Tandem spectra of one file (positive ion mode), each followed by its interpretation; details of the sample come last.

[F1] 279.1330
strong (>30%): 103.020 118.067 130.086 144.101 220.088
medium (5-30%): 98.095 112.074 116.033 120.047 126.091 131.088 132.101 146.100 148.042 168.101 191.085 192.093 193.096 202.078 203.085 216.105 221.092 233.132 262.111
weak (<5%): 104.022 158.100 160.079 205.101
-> By mass alone: 116.033 C4H6NO3+, 98.095 C6H12N+. RT = 200 s

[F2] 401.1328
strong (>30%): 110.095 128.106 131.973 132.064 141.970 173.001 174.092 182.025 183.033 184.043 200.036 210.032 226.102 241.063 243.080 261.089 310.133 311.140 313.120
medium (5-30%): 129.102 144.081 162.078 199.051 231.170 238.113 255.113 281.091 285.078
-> By mass alone: 132.064 C5H10NO3+. RT = 240 s

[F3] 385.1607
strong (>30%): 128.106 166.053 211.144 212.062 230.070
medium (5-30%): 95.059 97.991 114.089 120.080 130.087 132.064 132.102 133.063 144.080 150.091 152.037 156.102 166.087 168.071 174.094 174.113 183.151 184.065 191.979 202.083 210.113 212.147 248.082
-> By mass alone: 144.080 C10H10N+, 132.064 C5H10NO3+, 130.087 C6H12NO2+. RT = 240 s

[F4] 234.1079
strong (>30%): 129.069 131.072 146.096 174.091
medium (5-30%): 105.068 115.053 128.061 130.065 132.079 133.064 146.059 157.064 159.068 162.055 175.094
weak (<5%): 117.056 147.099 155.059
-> Tentative composition C13H16NO3+. This scan alone may not settle the call. Confidence 0.60. RT = 247 s.
Fragment ions: m/z 105.068 C8H9+ | m/z 115.053 C9H7+ | m/z 129.069 C10H9+ | m/z 130.065 C9H8N+ | m/z 132.079 C9H10N+ | m/z 133.064 C9H9O+ | m/z 146.059 C9H8NO+ (loss of C4H8O2) | m/z 146.096 C10H12N+ (loss of C3H4O3) | m/z 157.064 C11H9O+ (loss of C2H7NO2) | m/z 162.055 C9H8NO2+ (loss of C4H8O) | m/z 174.091 C11H12NO+ (loss of C2H4O2)

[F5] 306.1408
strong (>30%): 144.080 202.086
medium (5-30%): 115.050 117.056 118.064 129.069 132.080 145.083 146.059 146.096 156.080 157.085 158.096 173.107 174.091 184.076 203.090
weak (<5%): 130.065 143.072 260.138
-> Tentative composition C15H20N3O4+. Confidence 0.56. RT = 248 s.
Ranked candidates for C15H19N3O4 [M+H]+: 0.12 CC(c1c[nH]c2ccccc12)C(NC(=O)C(N)CO)C(=O)O (in silico) | 0.88 none of these
Fragment ions: m/z 115.050 C4H7N2O2+ | m/z 118.064 C8H8N+ | m/z 129.069 C10H9+ | m/z 130.065 C9H8N+ | m/z 132.080 C9H10N+ | m/z 144.080 C10H10N+ | m/z 146.059 C9H8NO+ | m/z 146.096 C10H12N+ | m/z 156.080 C11H10N+ | m/z 158.096 C11H12N+ | m/z 173.107 C11H13N2+ | m/z 174.091 C11H12NO+ | m/z 184.076 C12H10NO+ | m/z 202.086 C12H12NO2+ | m/z 260.138 C14H18N3O2+ (loss of CH2O2)

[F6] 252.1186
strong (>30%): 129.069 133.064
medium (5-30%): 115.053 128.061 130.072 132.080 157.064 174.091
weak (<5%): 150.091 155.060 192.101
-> Tentative composition C13H18NO4+. This ion alone may not settle the call. Confidence 0.58. RT = 250 s.
Fragment ions: m/z 115.053 C9H7+ | m/z 129.069 C10H9+ | m/z 132.080 C9H10N+ | m/z 133.064 C9H9O+ | m/z 150.091 C9H12NO+ | m/z 157.064 C11H9O+ (loss of C2H9NO3) | m/z 174.091 C11H12NO+ (loss of C2H6O3) | m/z 192.101 C11H14NO2+ (loss of C2H4O2)

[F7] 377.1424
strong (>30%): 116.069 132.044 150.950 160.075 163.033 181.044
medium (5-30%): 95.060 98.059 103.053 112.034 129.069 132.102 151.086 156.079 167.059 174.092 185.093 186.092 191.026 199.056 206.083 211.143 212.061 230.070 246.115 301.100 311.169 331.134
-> Tentatively Riboflavin, Cc1cc2nc3c(=O)[nH]c(=O)nc-3n(CC(O)C(O)C(O)CO)c2cc1C (C17H20N4O6, [M+H]+). Likely class: Pteridines and derivatives. This scan alone may not settle the call. Confidence 0.54. RT = 251 s.
Ranked candidates for C17H20N4O6 [M+H]+: 0.54 Riboflavin, Cc1cc2nc3c(=O)[nH]c(=O)nc-3n(CC(O)C(O)C(O)CO)c2cc1C | 0.11 Cc1cc2nc(-c3nnco3)c(=O)n(CC(O)C(O)C(O)CO)c2cc1C | 0.06 Cc1cc2nc3[nH]c(=O)n(CC(O)C(O)C(O)CO)c(=O)c3nc2cc1C | 0.05 Cc1cccc2c1nc1c(=O)n(C)c(=O)nc-1n2CC(O)C(O)C(O)CO | 0.24 none of these
Fragment ions: m/z 95.060 C5H7N2+ | m/z 98.059 C5H8NO+ | m/z 103.053 C8H7+ | m/z 116.069 C5H10NO2+ | m/z 129.069 C10H9+ | m/z 132.044 C8H6NO+ | m/z 132.102 C6H14NO2+ | m/z 151.086 C8H11N2O+ | m/z 156.079 C11H10N+ | m/z 160.075 C10H10NO+ | m/z 163.033 C4H7N2O5+ | m/z 167.059 C11H7N2+ | m/z 174.092 C11H12NO+ | m/z 181.044 C4H9N2O6+ | m/z 186.092 C12H12NO+ | m/z 230.070 C15H8N3+

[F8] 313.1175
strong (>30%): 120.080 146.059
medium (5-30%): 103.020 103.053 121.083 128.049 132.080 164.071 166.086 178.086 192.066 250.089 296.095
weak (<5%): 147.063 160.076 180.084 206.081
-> Ion C14H21N2O4S+, likely [M+H]+ of C14H20N2O4S; structure open. Confidence 0.78. RT = 252 s.
Ranked candidates for C14H20N2O4S [M+H]+: 0.10 CSCC(N)C(O)C(=O)NC(Cc1ccccc1)C(=O)O (in silico) | 0.90 none of these
Fragment ions: m/z 103.020 C4H7OS+ | m/z 103.053 C8H7+ | m/z 120.080 C8H10N+ | m/z 128.049 C9H6N+ | m/z 132.080 C9H10N+ | m/z 146.059 C9H8NO+ | m/z 160.076 C10H10NO+ | m/z 164.071 C9H10NO2+ | m/z 166.086 C9H12NO2+ | m/z 178.086 C10H12NO2+ | m/z 180.084 C10H14NS+ | m/z 206.081 C11H12NO3+ | m/z 250.089 C13H16NO2S+ (loss of CH5NO2) | m/z 296.095 C14H18NO4S+ (loss of NH3)

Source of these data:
Organism: Photorhabdus or Xenorhabdus
Mass spectrometer: impact
Preparation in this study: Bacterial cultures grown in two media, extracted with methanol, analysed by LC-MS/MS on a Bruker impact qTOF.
Material: bacterial culture extract
Extract: methanol
Method: Bruker impact qTOF LC-MS/MS
Project: PhotoXeno Thai screen
